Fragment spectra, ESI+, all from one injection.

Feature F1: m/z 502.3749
85.101	15.6 C6H13+
87.044	6.0 C4H7O2+
89.060	100.0
93.070	4.2 C7H9+
121.065	49.9 C8H9O+
133.086	71.4
147.080	10.7 C10H11O+
149.097	4.4 C10H13O+
165.091	45.7 C10H13O2+
177.113	14.4
209.118	13.3 C12H17O3+
247.206	23.0 C17H27O+
271.154	3.8
291.233	31.4
315.180	5.0 C16H27O6+
335.258	5.4
359.207	49.4 C18H31O7+
485.348	34.3 C27H49O7+
Call: Tentatively CCCCCCCCCc1ccc(OCCOCCOCCOCCOCCOCCO)cc1 or a related isomer (C27H48O7, [M+NH4]+). Class: Benzene and substituted derivatives. Retention time: 6.8 min.
Ranked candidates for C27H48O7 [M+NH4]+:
  CCCCCCC(C)(C)c1ccc(OCCOCCOCCOCCOCCOCCO)cc1: 21%
  CCCCCCCCCc1ccc(OCCOCCOCCOCCOCCOCCO)cc1: 14%
  other: 65%

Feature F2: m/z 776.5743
87.044	12.4 C4H7O2+
89.060	100.0 C4H9O2+
131.071	4.7 C6H11O3+
133.086	65.6 C6H13O3+
175.096	3.7
177.113	16.0 C8H17O4+
221.139	3.4
591.357	5.4 C26H55O14+
Call: Best ion formula, uncertain: C38H82NO14+. Class: Organooxygen compounds. Retention time: 6.3 min.
Ranked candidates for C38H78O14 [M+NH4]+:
  CCCCCCCCCCCCOCCOCCOCCOCCOCCOCCOCCOCCOCCOCCOCCOCCOCCO: 42%
  other: 58%

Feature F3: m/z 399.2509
83.086	22.7 C6H11+
88.040	11.5
98.984	13.7 H4O4P+
101.096	25.7 C6H13O+ (*CCOCCCC)
125.000	3.7
143.010	14.0 C2H8O5P+
143.118	3.2
199.073	100.0 C6H16O5P+
243.099	3.7
299.162	49.5 C12H28O6P+ (*OP(=O)(OCCOCCCC)OCCOCCCC)
331.223	47.5
358.152	6.1
399.249	12.2 precursor
Call: Likely Tri(butoxyethyl)phosphate, CCCCOCCOP(=O)(OCCOCCCC)OCCOCCCC (C18H39O7P, [M+H]+). Class: Organic phosphoric acids and derivatives. Retention time: 6.4 min.
Ranked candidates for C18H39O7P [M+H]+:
  Tri(butoxyethyl)phosphate, CCCCOCCOP(=O)(OCCOCCCC)OCCOCCCC: 87%
  other: 13%

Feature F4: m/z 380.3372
89.060	68.9
107.071	4.3 C4H11O3+
133.086	31.6
151.097	8.1 C6H15O4+
177.112	7.2
195.123	100.0 C8H19O5+
380.333	6.1
Call: Tentatively 3,6,9,12-Tetraoxatetracosan-1-ol, CCCCCCCCCCCCOCCOCCOCCOCCO or a related isomer (C20H42O5, [M+NH4]+). Class: Organooxygen compounds. Retention time: 6.5 min.
Ranked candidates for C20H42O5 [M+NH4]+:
  3,6,9,12-Tetraoxatetracosan-1-ol, CCCCCCCCCCCCOCCOCCOCCOCCO: 69%
  2-[2-[2-(2-dodecan-2-yloxyethoxy)ethoxy]ethoxy]ethanol, CCCCCCCCCCC(C)OCCOCCOCCOCCO: 9%
  2-[2-[2-(2-dodecan-3-yloxyethoxy)ethoxy]ethoxy]ethanol, CCCCCCCCCC(CC)OCCOCCOCCOCCO: 6%
  other: 16%

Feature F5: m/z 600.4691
85.101	13.8 C6H13+
87.044	6.5 C4H7O2+
89.060	100.0 C4H9O2+
97.101	5.5 C7H13+
117.091	5.5 C6H13O2+
133.086	54.2 C6H13O3+
177.113	13.7 C8H17O4+
221.138	3.1
257.248	6.2 C16H33O2+
583.446	8.1
600.472	3.0 precursor
Call: Tentatively CCCCCCCCCCOCC(C)OCC(C)OCCOCCOCCOCCOCCOCCOCCO or a related isomer (C30H62O10, [M+NH4]+). Class: Organooxygen compounds. Retention time: 6.8 min.
Ranked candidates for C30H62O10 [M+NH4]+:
  CCCCCCCCCCOCC(C)OCC(C)OCCOCCOCCOCCOCCOCCOCCO: 50%
  Polidocanol, CCCCCCCCCCCCOCCOCCOCCOCCOCCOCCOCCOCCOCCO: 3%
  other: 47%

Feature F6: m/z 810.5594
85.101	16.8 C6H13+
87.044	27.7 C4H7O2+
89.060	100.0 C4H9O2+
121.065	13.2 C8H9O+
131.070	8.3 C6H11O3+
133.086	59.7 C6H13O3+
135.080	3.4
147.081	6.3 C10H11O+
149.096	5.4 C10H13O+
163.113	4.8 C11H15O+
165.091	6.1 C10H13O2+
177.112	12.5 C8H17O4+
247.206	23.4 C17H27O+
273.222	3.2
291.233	23.4 C19H31O2+
311.098	3.5
335.256	4.0
675.612	3.1
Call: Tentatively CCCCCCCCCc1ccc(OCCOCCOCCOCCOCCOCCOCCOCCOCCOCCOCCOCCOCCO)cc1 or a related isomer (C41H76O14, [M+NH4]+). Retention time: 6.5 min.
Ranked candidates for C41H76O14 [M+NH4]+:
  CCCCCCCCCc1ccc(OCCOCCOCCOCCOCCOCCOCCOCCOCCOCCOCCOCCOCCO)cc1: 23%
  CCCCCCC(C)(C)c1ccc(OCCOCCOCCOCCOCCOCCOCCOCCOCCOCCOCCOCCOCCO)cc1: 5%
  CCC(C)CCC(CC)c1ccc(OCCOCCOCCOCCOCCOCCOCCOCCOCCOCCOCCOCCOCCO)cc1: 5%
  CCCCCC(C)(CC)c1ccc(OCCOCCOCCOCCOCCOCCOCCOCCOCCOCCOCCOCCOCCO)cc1: 3%
  other: 64%

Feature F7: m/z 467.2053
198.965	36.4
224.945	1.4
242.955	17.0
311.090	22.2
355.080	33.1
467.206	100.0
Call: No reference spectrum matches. Candidate ion formulas, none certain: C19H35N2O9S+ (score 0.15, explains 91%). Retention time: 6.8 min.

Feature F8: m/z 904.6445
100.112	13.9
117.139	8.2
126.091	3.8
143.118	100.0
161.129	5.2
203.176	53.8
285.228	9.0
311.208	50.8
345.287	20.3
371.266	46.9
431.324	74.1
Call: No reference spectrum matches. Formula: undetermined. By mass alone: 161.129 C7H17N2O2+, 143.118 C7H15N2O+, 117.139 C6H17N2+, 100.112 C6H14N+. Retention time: 6.6 min.

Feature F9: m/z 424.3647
85.102	3.1
89.060	96.2
90.977	17.4
133.086	71.3
151.097	5.8 C6H15O4+
177.113	8.0
195.123	5.4 C8H19O5+
220.935	14.5
239.149	100.0 C10H23O6+
288.922	10.8
Call: Tentatively Laureth-5, CCCCCCCCCCCCOCCOCCOCCOCCOCCO or a related isomer (C22H46O6, [M+NH4]+). Class: Organooxygen compounds. Retention time: 6.4 min.
Ranked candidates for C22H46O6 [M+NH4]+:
  Laureth-5, CCCCCCCCCCCCOCCOCCOCCOCCOCCO: 58%
  CCCCCCCCCCC(C)OCCOCCOCCOCCOCCO: 11%
  other: 31%

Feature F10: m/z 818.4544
83.049	7.3 C5H7O+
101.060	22.3 C5H9O2+
111.044	71.9 C6H7O2+
129.055	64.6 C6H9O3+
147.065	19.9 C6H11O4+
183.102	44.9 C10H15O3+
201.112	100.0 C10H17O4+
255.159	16.8 C14H23O4+
311.150	4.4 C16H23O6+
329.159	10.3 C16H25O7+
383.208	6.2 C20H31O7+
401.218	21.5 C20H33O8+
529.267	4.4 C26H41O11+
601.322	4.4 C30H49O12+
Call: [M+NH4]+ of C40H64O16; best candidate, uncertain: O=C1CCCCC(=O)OCCCCOC(=O)CCCCC(=O)OCCCCOC(=O)CCCCC(=O)OCCCCOC(=O)CCCCC(=O)OCCCCO1. Retention time: 7.0 min.
Ranked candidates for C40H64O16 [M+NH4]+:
  O=C1CCCCC(=O)OCCCCOC(=O)CCCCC(=O)OCCCCOC(=O)CCCCC(=O)OCCCCOC(=O)CCCCC(=O)OCCCCO1: 61%
  other: 39%

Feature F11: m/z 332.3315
91.054	36.4 C7H7+
240.269	23.2 C16H34N+
332.332	100.0 precursor
Call: Benzyl-dimethyl-tetradecylammonium, CCCCCCCCCCCCCC[N+](C)(C)Cc1ccccc1 or a close isomer (C23H42N, [M]+). Class: Benzene and substituted derivatives. Retention time: 6.3 min.
Ranked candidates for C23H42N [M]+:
  Benzyl-dimethyl-tetradecylammonium, CCCCCCCCCCCCCC[N+](C)(C)Cc1ccccc1: 97%
  other: 3%

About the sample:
Sample origin: Mus musculus
Acquired on: Q Exactive
This injection: material: feces
Study: IHCair BSH mouse fecal QE
